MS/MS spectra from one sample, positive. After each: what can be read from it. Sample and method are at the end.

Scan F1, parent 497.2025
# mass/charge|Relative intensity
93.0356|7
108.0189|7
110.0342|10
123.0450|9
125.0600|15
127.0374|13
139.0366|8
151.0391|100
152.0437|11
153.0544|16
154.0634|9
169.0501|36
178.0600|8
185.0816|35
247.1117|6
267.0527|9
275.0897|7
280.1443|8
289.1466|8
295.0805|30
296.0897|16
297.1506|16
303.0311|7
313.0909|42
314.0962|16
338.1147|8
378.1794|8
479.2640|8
Best ion formula, uncertain: C24H33O11+. Observed at 195 s.
Fragment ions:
  313.0909 C14H17O8+
  303.0311 C11H11O10+
  297.1506 C12H25O8+
  295.0805 C14H15O7+
  275.0897 C15H15O5+
  247.1117 C18H15O+
  185.0816 C9H13O4+
  169.0501 C8H9O4+
  153.0544 C8H9O3+
  151.0391 C8H7O3+
  139.0366 C7H7O3+
  127.0374 C6H7O3+
  125.0600 C7H9O2+
  123.0450 C7H7O2+

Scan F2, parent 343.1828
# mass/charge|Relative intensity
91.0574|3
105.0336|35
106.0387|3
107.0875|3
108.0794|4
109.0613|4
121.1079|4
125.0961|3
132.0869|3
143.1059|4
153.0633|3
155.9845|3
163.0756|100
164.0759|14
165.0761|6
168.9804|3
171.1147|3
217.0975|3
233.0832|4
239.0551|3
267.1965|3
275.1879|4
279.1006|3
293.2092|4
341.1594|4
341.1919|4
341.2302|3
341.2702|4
Best ion formula, uncertain: C20H24FN2O2+. Observed at 202 s.
Fragment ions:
  163.0756 C10H11O2+

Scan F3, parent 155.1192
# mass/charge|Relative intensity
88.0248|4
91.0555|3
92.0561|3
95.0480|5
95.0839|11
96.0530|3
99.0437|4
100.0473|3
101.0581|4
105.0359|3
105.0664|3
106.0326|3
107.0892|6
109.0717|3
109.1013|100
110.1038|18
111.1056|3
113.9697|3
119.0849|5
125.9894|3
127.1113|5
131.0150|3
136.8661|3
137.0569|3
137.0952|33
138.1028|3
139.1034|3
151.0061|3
Ion C8H15N2O+, likely [M+H]+ of C8H14N2O; structure open. Observed at 256 s.

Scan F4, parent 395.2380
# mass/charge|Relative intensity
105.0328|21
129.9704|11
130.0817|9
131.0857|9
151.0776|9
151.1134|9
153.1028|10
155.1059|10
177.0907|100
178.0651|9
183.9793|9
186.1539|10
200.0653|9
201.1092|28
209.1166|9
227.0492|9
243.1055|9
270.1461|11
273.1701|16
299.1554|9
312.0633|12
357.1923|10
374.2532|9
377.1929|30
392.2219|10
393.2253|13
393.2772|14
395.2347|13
Best ion formula, uncertain: C22H35O6+. Another ion of the same compound would help confirm this. Observed at 315 s.
Fragment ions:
  273.1701 C14H25O5+
  209.1166 C12H17O3+
  201.1092 C10H17O4+
  177.0907 C11H13O2+
  155.1059 C9H15O2+
  131.0857 C10H11+
  105.0328 C7H5O+

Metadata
Species: Homo sapiens
Instrument: maXis
Material: skin swab
Data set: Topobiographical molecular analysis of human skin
